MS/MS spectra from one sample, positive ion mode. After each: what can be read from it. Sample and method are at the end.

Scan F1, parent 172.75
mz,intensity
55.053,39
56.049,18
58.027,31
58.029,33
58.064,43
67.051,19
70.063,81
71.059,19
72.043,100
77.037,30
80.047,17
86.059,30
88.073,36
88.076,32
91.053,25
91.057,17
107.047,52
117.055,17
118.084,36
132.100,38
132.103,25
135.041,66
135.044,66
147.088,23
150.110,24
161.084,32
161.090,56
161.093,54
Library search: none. Formula: undetermined. It comes off at 174 s.

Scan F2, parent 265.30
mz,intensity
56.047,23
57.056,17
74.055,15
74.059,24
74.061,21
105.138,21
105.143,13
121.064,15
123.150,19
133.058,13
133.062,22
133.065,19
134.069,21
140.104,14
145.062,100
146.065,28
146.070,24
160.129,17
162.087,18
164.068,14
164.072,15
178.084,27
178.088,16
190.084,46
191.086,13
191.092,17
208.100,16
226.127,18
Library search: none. Formula: undetermined. It comes off at 175 s.

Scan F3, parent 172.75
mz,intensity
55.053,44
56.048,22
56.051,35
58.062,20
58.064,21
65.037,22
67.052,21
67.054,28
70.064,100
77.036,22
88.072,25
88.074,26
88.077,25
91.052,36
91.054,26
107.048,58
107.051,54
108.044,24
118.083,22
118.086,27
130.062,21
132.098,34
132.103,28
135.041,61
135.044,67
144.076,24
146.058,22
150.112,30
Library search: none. Formula: undetermined. It comes off at 171 s.

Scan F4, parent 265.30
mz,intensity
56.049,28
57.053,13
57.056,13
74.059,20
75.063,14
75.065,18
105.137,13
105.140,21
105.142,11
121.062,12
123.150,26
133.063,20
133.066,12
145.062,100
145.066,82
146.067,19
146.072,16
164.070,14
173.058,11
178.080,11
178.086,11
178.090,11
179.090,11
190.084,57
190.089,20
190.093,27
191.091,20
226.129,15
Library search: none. Formula: undetermined. It comes off at 174 s.

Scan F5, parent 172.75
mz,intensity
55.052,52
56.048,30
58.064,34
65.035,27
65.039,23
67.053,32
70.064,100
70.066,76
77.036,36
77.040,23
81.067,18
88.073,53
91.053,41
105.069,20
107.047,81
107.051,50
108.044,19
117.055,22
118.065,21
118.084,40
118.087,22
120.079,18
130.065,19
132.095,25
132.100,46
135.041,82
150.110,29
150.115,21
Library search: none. Formula: undetermined. It comes off at 172 s.

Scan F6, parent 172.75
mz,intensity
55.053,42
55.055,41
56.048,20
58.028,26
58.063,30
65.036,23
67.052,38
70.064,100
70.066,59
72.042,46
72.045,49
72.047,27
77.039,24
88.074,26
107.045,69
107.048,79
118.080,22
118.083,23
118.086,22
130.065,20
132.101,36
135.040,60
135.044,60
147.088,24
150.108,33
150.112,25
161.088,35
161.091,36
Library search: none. Formula: undetermined. It comes off at 173 s.

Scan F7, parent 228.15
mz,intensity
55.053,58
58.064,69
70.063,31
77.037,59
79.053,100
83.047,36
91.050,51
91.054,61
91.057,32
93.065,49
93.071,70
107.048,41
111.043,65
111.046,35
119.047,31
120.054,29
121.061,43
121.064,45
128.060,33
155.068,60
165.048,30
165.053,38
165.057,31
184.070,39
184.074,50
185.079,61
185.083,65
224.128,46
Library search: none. Formula: undetermined. Low-mass fragments fit 91.054 C7H7+. It comes off at 175 s.

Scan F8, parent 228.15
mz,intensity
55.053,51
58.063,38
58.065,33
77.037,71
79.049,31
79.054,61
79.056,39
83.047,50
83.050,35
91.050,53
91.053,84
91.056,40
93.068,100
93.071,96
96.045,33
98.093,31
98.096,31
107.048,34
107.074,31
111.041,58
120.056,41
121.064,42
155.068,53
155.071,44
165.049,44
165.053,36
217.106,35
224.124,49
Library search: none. Formula: undetermined. Low-mass fragments fit 120.056 C6H6N3+, 98.096 C6H12N+, 58.065 C3H8N+. It comes off at 171 s.

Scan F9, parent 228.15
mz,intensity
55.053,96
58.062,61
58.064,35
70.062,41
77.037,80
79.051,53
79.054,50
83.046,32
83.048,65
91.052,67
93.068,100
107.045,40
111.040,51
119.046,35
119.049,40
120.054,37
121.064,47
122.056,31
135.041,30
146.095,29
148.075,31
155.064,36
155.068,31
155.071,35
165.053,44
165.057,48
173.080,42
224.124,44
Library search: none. Formula: undetermined. It comes off at 173 s.

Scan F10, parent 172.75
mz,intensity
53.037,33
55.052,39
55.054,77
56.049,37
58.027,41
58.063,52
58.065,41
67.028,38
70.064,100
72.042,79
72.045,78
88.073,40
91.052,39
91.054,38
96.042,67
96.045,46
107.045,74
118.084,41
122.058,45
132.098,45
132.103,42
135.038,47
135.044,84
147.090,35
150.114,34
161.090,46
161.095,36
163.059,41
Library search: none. Formula: undetermined. It comes off at 176 s.

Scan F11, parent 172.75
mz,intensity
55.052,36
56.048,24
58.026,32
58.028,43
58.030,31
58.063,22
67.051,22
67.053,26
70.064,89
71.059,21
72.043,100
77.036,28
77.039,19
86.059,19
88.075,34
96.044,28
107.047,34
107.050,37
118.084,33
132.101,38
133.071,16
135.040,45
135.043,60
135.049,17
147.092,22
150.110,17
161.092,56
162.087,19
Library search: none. Formula: undetermined. It comes off at 175 s.

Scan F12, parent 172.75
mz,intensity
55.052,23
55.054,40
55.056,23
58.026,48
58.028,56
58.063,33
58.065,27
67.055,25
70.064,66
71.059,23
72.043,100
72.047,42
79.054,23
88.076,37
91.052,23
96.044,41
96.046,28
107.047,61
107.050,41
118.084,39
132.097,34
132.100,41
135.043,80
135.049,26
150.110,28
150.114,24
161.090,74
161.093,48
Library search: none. Formula: undetermined. It comes off at 175 s.

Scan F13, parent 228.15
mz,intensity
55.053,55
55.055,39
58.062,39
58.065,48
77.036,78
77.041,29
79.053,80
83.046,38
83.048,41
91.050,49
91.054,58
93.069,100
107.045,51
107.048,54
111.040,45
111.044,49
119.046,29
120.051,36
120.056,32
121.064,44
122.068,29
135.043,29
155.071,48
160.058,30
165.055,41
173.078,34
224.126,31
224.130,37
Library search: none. Formula: undetermined. Low-mass fragments fit 120.056 C6H6N3+, 91.054 C7H7+, 58.065 C3H8N+, 55.055 C4H7+. It comes off at 169 s.

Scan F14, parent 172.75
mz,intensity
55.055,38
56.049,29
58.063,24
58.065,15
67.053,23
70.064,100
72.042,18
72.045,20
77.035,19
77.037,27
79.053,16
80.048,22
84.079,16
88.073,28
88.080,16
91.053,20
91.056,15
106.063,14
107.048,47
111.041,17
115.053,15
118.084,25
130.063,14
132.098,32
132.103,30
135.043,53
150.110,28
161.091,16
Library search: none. Formula: undetermined. It comes off at 173 s.

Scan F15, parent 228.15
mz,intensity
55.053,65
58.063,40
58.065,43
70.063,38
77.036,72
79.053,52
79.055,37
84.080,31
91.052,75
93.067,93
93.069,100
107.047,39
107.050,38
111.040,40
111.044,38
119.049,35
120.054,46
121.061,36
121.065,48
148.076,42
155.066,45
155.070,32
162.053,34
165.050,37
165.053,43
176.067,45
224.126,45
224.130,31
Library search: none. Formula: undetermined. Low-mass fragments fit 58.065 C3H8N+. It comes off at 173 s.

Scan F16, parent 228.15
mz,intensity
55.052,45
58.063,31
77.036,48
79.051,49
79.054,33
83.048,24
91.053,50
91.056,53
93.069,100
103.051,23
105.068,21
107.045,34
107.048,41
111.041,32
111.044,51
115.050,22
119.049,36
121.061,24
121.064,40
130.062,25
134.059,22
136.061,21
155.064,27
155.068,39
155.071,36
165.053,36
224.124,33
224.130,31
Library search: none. Formula: undetermined. It comes off at 170 s.

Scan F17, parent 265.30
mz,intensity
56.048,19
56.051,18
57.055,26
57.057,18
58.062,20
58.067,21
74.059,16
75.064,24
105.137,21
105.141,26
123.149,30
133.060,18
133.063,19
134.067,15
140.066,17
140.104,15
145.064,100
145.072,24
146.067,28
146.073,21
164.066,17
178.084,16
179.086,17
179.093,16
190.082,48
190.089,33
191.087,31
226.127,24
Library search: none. Formula: undetermined. It comes off at 172 s.

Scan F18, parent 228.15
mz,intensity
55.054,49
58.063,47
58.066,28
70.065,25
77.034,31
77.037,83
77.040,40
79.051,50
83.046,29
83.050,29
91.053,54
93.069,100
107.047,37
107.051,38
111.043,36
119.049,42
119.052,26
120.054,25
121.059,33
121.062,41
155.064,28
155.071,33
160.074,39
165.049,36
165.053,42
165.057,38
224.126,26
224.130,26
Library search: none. Formula: undetermined. Low-mass fragments fit 70.065 C4H8N+. It comes off at 171 s.

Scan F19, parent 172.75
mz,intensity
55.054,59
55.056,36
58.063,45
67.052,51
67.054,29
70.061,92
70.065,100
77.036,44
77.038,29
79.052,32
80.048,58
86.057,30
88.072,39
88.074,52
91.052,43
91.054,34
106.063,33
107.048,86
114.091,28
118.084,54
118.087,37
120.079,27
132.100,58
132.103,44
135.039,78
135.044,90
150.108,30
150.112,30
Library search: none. Formula: undetermined. It comes off at 171 s.

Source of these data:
Species named by the depositors: Water
Run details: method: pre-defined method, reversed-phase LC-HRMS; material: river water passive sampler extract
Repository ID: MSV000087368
